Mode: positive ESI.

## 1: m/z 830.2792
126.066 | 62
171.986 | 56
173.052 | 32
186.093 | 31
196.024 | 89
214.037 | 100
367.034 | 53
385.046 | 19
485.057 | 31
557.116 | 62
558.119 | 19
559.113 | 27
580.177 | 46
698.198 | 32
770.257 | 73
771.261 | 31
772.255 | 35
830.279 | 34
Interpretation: Losses from the precursor: C2H4O2 to 770.257. Formula: undetermined. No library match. RT 1.9 min.

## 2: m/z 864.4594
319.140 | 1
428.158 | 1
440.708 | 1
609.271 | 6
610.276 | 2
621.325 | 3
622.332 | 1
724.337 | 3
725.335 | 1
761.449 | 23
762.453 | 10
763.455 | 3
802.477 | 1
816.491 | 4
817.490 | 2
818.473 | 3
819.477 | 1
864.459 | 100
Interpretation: Best ion formula, uncertain: C44H67N5NaO9S+. RT 1.9 min.

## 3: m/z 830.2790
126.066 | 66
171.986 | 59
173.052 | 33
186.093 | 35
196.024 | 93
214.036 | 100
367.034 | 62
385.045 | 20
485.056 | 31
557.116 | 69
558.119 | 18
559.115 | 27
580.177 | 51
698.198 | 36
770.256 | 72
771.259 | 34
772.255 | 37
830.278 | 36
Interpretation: Losses from the precursor: C2H4O2 to 770.256. By mass alone: 126.066 C5H8N3O+. Formula: undetermined. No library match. RT 1.9 min.

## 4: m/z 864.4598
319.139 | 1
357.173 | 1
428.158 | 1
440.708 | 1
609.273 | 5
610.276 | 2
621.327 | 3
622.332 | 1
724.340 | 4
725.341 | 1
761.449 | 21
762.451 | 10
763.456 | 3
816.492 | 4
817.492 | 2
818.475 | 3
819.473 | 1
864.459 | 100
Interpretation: Best ion formula, uncertain: C44H67N5NaO9S+. RT 1.9 min.

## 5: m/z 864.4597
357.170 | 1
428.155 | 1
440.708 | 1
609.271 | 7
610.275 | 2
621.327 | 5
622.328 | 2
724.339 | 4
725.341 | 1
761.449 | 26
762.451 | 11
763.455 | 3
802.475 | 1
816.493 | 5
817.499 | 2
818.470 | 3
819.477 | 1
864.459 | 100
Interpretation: Best ion formula, uncertain: C44H67N5NaO9S+. (p = 0.54). RT 2.0 min.
Peaks:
  m/z 609.271 C30H42N4NaO6S+
  m/z 724.339 C37H50N5O8S+
  m/z 802.475 C43H65N5NaO8+ loss of CH2OS
  m/z 818.470 C43H65N5NaO9+ loss of CH2S
  m/z 864.459 C44H67N5NaO9S+ (precursor)

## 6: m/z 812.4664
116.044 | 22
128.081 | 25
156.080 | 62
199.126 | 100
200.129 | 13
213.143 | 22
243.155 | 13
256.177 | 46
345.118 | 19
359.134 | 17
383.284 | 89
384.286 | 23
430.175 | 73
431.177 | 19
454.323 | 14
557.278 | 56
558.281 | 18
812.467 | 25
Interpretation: By mass alone: 128.081 C5H10N3O+. Formula: undetermined. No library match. RT 2.0 min.

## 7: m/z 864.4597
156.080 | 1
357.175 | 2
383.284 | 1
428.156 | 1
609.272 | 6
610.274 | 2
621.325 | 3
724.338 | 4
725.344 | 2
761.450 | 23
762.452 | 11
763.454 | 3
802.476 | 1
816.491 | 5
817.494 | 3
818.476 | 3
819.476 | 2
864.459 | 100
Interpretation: Best ion formula, uncertain: C44H67N5NaO9S+. RT 2.0 min.

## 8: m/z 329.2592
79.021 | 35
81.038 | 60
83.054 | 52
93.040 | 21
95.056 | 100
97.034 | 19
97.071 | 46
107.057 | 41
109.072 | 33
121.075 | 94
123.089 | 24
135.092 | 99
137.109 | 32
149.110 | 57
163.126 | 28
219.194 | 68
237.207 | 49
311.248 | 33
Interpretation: Best ion formula, uncertain: C21H33N2O+. Much of the strong signal is not assigned to this ion. RT 2.1 min.

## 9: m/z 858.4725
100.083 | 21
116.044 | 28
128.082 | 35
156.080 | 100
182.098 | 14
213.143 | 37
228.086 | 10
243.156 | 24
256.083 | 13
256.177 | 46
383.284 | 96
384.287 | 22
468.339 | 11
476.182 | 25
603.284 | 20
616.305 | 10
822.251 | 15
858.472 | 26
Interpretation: By mass alone: 128.082 C5H10N3O+. Formula: undetermined. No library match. RT 2.1 min.

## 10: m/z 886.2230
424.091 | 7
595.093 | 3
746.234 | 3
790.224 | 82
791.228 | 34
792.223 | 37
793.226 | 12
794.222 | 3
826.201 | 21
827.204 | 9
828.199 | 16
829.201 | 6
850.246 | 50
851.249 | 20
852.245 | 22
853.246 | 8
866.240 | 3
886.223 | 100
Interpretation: Losses from the precursor: HCl to 850.246, C2H4O2 to 826.201. Formula: undetermined. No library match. RT 2.1 min.

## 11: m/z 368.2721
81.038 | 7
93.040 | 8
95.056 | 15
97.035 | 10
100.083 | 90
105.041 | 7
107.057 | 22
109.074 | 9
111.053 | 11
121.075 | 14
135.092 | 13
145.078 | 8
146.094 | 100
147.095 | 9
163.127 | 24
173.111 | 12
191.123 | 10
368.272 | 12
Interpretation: Formula: undetermined. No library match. RT 2.2 min.

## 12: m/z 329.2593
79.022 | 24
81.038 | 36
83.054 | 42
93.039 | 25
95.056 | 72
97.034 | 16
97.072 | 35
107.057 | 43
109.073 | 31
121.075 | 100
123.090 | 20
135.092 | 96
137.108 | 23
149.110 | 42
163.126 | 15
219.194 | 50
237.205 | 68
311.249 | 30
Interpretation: Best ion formula, uncertain: C21H33N2O+. Much of the strong signal is not assigned to this ion. RT 2.2 min.

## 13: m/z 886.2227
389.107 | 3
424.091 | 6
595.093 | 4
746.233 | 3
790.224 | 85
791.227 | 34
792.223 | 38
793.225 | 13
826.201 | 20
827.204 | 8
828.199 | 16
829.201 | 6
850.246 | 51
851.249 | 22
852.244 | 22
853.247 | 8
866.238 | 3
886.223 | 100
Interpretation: Losses from the precursor: HCl to 850.246, C2H4O2 to 826.201. Formula: undetermined. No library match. RT 2.2 min.

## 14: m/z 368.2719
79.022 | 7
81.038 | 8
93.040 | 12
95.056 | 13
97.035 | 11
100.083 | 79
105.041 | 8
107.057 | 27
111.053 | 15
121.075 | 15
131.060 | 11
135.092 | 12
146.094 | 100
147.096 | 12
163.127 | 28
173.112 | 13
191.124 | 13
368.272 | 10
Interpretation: By mass alone: 135.092 C8H11N2+, 131.060 C8H7N2+. Formula: undetermined. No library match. RT 2.2 min.

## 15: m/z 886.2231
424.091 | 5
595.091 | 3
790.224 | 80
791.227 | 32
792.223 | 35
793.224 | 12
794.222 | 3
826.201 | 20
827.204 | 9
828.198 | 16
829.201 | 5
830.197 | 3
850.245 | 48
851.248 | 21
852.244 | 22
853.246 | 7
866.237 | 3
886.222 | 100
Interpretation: Losses from the precursor: HCl to 850.245, C2H4O2 to 826.201. Formula: undetermined. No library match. RT 2.2 min.

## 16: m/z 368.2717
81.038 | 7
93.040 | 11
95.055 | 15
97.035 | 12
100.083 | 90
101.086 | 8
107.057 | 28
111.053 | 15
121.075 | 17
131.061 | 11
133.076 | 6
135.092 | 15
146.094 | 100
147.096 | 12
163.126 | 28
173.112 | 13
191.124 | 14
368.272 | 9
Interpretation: By mass alone: 135.092 C8H11N2+, 133.076 C8H9N2+, 131.061 C8H7N2+. Formula: undetermined. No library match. RT 2.2 min.

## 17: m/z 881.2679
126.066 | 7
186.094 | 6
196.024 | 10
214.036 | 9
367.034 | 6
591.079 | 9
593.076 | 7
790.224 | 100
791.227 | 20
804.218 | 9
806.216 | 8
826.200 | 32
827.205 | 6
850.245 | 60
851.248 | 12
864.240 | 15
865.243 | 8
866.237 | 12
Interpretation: Losses from the precursor: NH3 to 864.240. By mass alone: 126.066 C5H8N3O+. Formula: undetermined. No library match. RT 2.2 min.

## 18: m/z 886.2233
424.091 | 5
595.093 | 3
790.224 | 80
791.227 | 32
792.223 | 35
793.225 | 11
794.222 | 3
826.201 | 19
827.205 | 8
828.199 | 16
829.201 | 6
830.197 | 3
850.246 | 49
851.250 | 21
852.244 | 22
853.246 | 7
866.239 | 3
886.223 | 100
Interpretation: Losses from the precursor: HCl to 850.246, C2H4O2 to 826.201. Formula: undetermined. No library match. RT 2.2 min.

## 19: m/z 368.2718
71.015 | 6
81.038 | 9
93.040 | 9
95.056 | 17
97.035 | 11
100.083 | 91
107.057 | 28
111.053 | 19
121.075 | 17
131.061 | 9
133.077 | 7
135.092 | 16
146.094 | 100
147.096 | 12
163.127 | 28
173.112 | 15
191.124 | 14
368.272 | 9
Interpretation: By mass alone: 133.077 C8H9N2+, 131.061 C8H7N2+. Formula: undetermined. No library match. RT 2.2 min.

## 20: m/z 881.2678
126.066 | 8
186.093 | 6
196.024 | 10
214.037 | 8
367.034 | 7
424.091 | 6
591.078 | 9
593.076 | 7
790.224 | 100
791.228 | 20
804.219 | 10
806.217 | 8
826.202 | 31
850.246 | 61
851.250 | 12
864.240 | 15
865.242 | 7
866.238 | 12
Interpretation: Losses from the precursor: NH3 to 864.240. By mass alone: 126.066 C5H8N3O+. Formula: undetermined. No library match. RT 2.2 min.

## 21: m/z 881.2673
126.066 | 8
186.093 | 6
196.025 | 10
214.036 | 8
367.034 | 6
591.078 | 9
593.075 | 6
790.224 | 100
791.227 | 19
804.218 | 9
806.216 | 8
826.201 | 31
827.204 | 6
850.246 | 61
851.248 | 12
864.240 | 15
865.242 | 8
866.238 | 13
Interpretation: Losses from the precursor: NH3 to 864.240. By mass alone: 126.066 C5H8N3O+. Formula: undetermined. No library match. RT 2.3 min.

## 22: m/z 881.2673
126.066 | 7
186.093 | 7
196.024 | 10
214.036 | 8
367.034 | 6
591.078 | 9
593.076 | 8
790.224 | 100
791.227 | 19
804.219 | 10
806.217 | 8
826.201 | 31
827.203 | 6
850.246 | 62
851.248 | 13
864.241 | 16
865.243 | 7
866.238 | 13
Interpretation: Losses from the precursor: NH3 to 864.241. By mass alone: 126.066 C5H8N3O+. Formula: undetermined. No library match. RT 2.3 min.

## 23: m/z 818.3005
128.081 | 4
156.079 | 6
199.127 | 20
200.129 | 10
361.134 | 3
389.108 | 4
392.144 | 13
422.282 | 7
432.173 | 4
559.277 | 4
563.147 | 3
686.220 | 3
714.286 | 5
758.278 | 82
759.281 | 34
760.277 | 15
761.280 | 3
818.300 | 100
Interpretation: Losses from the precursor: C2H4O2 to 758.278. By mass alone: 128.081 C5H10N3O+. Formula: undetermined. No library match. RT 2.3 min.

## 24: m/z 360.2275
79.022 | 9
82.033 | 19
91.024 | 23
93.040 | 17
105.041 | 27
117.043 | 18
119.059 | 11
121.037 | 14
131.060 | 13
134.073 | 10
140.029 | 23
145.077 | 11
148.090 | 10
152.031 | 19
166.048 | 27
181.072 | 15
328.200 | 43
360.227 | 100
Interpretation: Losses from the precursor: CH4O to 328.200. By mass alone: 131.060 C8H7N2+. Formula: undetermined. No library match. RT 2.4 min.

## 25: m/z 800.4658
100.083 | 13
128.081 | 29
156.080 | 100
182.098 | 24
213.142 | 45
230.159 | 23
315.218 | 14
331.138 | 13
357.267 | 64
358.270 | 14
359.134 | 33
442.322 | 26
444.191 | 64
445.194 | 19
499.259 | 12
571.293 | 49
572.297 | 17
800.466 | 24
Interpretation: By mass alone: 128.081 C5H10N3O+. Formula: undetermined. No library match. RT 2.4 min.

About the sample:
Organism or sample type: Moorena bouillonii
Mass spectrometer: impact HD
Study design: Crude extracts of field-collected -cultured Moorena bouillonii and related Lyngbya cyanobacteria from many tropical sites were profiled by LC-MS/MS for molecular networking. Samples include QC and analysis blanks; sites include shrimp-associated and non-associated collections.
Run details: latitude and longitude as deposited: 13.65 N, 144.85 E; material: cyanobacterial biomass; setting: Guam; extract: dichloromethane-methanol (2:1); shrimp association: shrimp
Dataset: Moorena bouillonii extracts
